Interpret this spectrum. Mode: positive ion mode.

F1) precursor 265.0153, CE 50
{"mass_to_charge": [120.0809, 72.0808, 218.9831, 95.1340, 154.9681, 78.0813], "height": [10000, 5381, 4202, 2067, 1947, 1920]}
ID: Likely inorganic or metal-containing ion. A better scan would help confirm this. (p = 0.78). Retention 1017 s.

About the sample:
Instrument: Thermo Orbitrap Exploris 240
Run type: pooled QC
This injection: material: Bacterial cells
Title: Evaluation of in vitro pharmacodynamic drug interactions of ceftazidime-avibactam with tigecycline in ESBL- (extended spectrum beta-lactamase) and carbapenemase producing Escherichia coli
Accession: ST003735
